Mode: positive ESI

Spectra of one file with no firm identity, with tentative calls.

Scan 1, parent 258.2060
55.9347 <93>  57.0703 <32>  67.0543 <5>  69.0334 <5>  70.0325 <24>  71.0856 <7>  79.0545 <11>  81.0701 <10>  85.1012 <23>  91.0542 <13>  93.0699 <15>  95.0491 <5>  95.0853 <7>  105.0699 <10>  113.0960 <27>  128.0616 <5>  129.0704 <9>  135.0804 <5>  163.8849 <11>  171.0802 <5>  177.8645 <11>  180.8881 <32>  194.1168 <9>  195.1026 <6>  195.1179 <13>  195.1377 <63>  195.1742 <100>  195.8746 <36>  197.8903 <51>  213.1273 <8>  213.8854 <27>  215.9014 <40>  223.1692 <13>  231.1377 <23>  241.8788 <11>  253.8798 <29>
Likely formula C14H24O3 ([M+NH4]+, ion C14H28NO3+). Some main peaks are unassigned, so the spectrum may be mixed.

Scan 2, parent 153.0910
55.0181 <13>[C3H3O+ (loss of C6H10O)]  55.0547 <20>[C4H7+ (loss of C5H6O2)]  65.0389 <19>[C5H5+ (loss of C4H8O2)]  67.0544 <57>[C5H7+ (loss of C4H6O2)]  68.9429 <45>  69.0700 <30>[C5H9+ (loss of C4H4O2)]  69.0833 <13>  69.9591 <8>  70.9418 <77>  71.0491 <10>[C4H7O+ (loss of C5H6O)]  71.9295 <25>  79.0542 <45>[C6H7+ (loss of C3H6O2)]  81.0698 <18>[C6H9+ (loss of C3H4O2)]  82.9334 <24>  83.0492 <32>[C5H7O+ (loss of C4H6O)]  88.9522 <16>  91.0544 <28>[C7H7+ (loss of C2H6O2)]  93.0699 <58>[C7H9+ (loss of C2H4O2)]  95.0492 <100>[C6H7O+ (loss of C3H6O)]  95.0858 <11>[C7H11+ (loss of C2H2O2)]  97.0648 <41>[C6H9O+ (loss of C3H4O)]  102.9480 <7>  105.0701 <8>[C8H9+ (loss of CH4O2)]  107.0489 <12>[C7H7O+ (loss of C2H6O)]  107.0854 <46>[C8H11+ (loss of CH2O2)]  109.0648 <11>[C7H9O+ (loss of C2H4O)]  111.0438 <15>[C6H7O2+ (loss of C3H6)]  111.0805 <22>[C7H11O+ (loss of C2H2O)]  111.9679 <23>  118.9542 <11>  125.0958 <8>[C8H13O+ (loss of CO)]  129.9789 <11>  135.0803 <27>[C9H11O+ (loss of H2O)]  135.1164 <13>  148.9768 <11>  153.0912 <25>[C9H13O2+ (precursor)]
Likely formula C9H12O2 ([M+H]+, ion C9H13O2+).
Candidates for C9H12O2 [M+H]+, with the chance of each: 2-Propenyl 2,4-hexadienoate, C=CCOC(=O)C=CC=CC, p=0.38 | prop-2-enyl 2-methylpenta-2,4-dienoate, C=CC=C(C)C(=O)OCC=C, p=0.03 | not listed, p=0.59

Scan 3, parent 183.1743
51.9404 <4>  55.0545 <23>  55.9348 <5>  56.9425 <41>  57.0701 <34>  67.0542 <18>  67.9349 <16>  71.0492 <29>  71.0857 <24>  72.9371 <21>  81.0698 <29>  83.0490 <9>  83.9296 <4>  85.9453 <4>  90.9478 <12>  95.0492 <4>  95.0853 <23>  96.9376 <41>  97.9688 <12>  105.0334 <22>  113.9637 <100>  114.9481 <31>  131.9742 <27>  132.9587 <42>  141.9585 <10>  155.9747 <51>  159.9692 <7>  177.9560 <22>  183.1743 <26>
Likely formula C12H22O ([M+H]+, ion C12H23O+). Some main peaks are unassigned, so the spectrum may be mixed.

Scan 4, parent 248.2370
55.0547 <5>[C4H7+]  57.0703 <3>[C4H9+]  67.0545 <12>[C5H7+]  68.9389 <18>  69.0701 <4>[C5H9+]  79.0543 <9>[C6H7+]  81.0336 <2>  81.0702 <11>[C6H9+]  83.0857 <2>[C6H11+]  91.0545 <9>[C7H7+]  93.0700 <8>[C7H9+]  95.0492 <10>  95.0857 <13>[C7H11+]  97.0648 <2>  105.0452 <2>  105.0701 <8>[C8H9+]  107.0493 <7>  107.0732 <36>[C7H9N+•]  107.0850 <7>[C8H11+]  109.0650 <1>  109.1012 <3>[C8H13+]  111.0801 <2>  117.0702 <2>[C9H9+]  119.0856 <5>[C9H11+]  120.0809 <16>[C8H10N+]  121.1011 <4>[C9H13+]  123.0808 <2>  133.1013 <6>[C10H13+]  147.1171 <4>[C11H15+]  194.1169 <2>  195.1033 <2>  195.1382 <9>  195.1748 <5>  225.0435 <3>  248.2374 <100>[C17H30N+ (precursor)]
Best ion formula, uncertain: C17H30N+.

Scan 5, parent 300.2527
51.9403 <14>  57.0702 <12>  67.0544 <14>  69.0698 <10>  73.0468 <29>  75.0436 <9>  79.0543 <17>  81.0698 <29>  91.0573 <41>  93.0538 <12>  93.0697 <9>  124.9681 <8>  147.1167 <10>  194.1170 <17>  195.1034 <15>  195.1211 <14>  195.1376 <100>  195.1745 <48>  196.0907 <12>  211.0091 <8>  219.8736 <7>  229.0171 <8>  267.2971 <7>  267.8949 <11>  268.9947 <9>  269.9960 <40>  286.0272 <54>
Best ion formula, uncertain: C17H34NO3+. Some main peaks are unassigned, so the spectrum may be mixed.

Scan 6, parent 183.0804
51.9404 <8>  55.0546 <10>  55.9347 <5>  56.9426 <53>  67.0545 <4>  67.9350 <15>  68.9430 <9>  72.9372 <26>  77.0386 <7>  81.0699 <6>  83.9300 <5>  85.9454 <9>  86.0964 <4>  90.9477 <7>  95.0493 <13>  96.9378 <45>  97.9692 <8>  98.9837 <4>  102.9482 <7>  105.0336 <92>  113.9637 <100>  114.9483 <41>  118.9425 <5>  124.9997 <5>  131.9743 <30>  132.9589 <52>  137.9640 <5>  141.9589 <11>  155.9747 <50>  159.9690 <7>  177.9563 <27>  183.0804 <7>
Best ion formula, uncertain: C13H11O+. This spectrum alone may not be enough to confirm it. Some main peaks are unassigned, so the spectrum may be mixed.

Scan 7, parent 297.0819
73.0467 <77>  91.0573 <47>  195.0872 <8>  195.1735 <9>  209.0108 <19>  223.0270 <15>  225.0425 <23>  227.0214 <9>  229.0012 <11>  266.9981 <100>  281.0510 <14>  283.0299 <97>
Likely siloxane background ion.

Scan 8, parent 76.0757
58.0653 <100>[C3H8N+ (loss of H2O)]  59.0732 <62>  76.0756 <24>[C3H10NO+ (precursor)]
[M+H]+ of C3H9NO, probably Trimethylamine N-oxide, C[N+](C)(C)[O-]. Class: Organonitrogen compounds.
Candidates for C3H9NO [M+H]+, with the chance of each: Trimethylamine N-oxide, C[N+](C)(C)[O-], p=0.79 | not listed, p=0.21

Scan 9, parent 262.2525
67.0544 <5>[C5H7+]  69.0701 <2>[C5H9+]  72.9372 <2>  79.0544 <3>[C6H7+]  81.0700 <7>[C6H9+]  91.0544 <3>[C7H7+]  93.0701 <3>[C7H9+]  95.0856 <5>[C7H11+]  105.0700 <3>[C8H9+]  107.0730 <9>[C7H9N+•]  107.0856 <2>[C8H11+]  109.1014 <2>[C8H13+]  119.0852 <2>[C9H11+]  121.0888 <7>[C8H11N+•]  134.0966 <38>[C9H12N+]  135.1048 <21>[C9H13N+•]  136.1125 <3>[C9H14N+]  148.1121 <2>[C10H14N+]  180.8880 <3>  194.1180 <2>  195.1382 <5>  195.1746 <15>  196.1532 <4>  226.8939 <3>  262.2529 <100>[C18H32N+ (precursor)]
Likely formula C18H31N ([M+H]+, ion C18H32N+).

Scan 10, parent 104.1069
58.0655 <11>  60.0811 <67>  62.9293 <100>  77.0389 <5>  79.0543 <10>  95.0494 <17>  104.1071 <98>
Choline, C[N+](C)(C)CCO; C5H14NO, [M]+. No standard was run.

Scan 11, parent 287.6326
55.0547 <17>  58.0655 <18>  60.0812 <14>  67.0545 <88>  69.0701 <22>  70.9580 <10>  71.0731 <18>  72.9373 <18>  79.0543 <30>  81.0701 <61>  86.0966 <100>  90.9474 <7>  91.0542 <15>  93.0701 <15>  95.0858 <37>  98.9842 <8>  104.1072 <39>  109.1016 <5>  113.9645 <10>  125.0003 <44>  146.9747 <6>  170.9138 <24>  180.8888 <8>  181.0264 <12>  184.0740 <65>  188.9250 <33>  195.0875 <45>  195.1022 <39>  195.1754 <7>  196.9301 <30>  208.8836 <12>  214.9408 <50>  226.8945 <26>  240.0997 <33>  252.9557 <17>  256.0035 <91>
Low-mass fragments fit 86.0966 C5H12N+, 81.0701 C6H9+, 79.0543 C6H7+, 69.0701 C5H9+, 67.0545 C5H7+, 60.0812 C3H10N+, 58.0655 C3H8N+, 55.0547 C4H7+.

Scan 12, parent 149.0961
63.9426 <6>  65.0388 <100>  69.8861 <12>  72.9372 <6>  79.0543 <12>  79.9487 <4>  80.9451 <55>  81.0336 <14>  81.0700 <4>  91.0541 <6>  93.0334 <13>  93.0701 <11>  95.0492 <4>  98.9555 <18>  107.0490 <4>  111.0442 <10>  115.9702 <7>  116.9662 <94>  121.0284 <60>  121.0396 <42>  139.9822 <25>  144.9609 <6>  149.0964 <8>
Best ion formula, uncertain: C10H13O+. Some main peaks are unassigned, so the spectrum may be mixed.

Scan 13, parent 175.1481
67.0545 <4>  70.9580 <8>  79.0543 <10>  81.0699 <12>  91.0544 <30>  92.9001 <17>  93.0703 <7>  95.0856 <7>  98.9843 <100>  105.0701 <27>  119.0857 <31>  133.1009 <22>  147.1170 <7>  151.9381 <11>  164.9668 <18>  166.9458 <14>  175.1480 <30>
Ion formula C13H19+; adduct and structure open. Some main peaks are unassigned, so the spectrum may be mixed.

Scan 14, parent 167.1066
55.0547 <18>[C4H7+]  59.9307 <31>  65.0388 <6>[C5H5+]  67.0546 <23>[C5H7+]  69.0701 <16>[C5H9+ (loss of C5H6O2)]  72.9374 <9>  76.9332 <5>  79.0545 <52>[C6H7+ (loss of C4H8O2)]  80.9454 <32>  81.0335 <17>[C5H5O+ (loss of C5H10O)]  81.0702 <37>[C6H9+ (loss of C4H6O2)]  83.0493 <13>[C5H7O+ (loss of C5H8O)]  83.0857 <10>[C6H11+ (loss of C4H4O2)]  91.0546 <18>[C7H7+ (loss of C3H8O2)]  93.0701 <31>[C7H9+ (loss of C3H6O2)]  95.0494 <61>[C6H7O+ (loss of C4H8O)]  95.0857 <12>[C7H11+ (loss of C3H4O2)]  97.0650 <5>[C6H9O+ (loss of C4H6O)]  98.9557 <6>  105.0446 <11>  105.0701 <11>[C8H9+ (loss of C2H6O2)]  107.0493 <8>[C7H7O+ (loss of C3H8O)]  107.0860 <48>[C8H11+ (loss of C2H4O2)]  109.0650 <24>[C7H9O+ (loss of C3H6O)]  116.9666 <37>  117.9598 <100>  118.9677 <88>  121.0286 <11>  121.1012 <21>[C9H13+ (loss of CH2O2)]  125.0961 <5>[C8H13O+ (loss of C2H2O)]  131.0860 <12>[C10H11+ (loss of 2 H2O)]  135.9704 <25>  139.9822 <21>  149.0961 <29>[C10H13O+ (loss of H2O)]  149.1324 <8>  167.1068 <19>[C10H15O2+ (precursor)]
Ion formula C10H15O2+; adduct and structure open.

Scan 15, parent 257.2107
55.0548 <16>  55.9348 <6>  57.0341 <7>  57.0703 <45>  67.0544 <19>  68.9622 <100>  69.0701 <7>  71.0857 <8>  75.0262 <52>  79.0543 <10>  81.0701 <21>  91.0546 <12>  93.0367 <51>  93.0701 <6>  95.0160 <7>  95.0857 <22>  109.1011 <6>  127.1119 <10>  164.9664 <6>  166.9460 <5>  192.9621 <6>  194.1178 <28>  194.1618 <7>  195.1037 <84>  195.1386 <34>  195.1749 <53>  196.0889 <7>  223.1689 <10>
Best ion formula, uncertain: C15H29O3+. Some main peaks are unassigned, so the spectrum may be mixed.
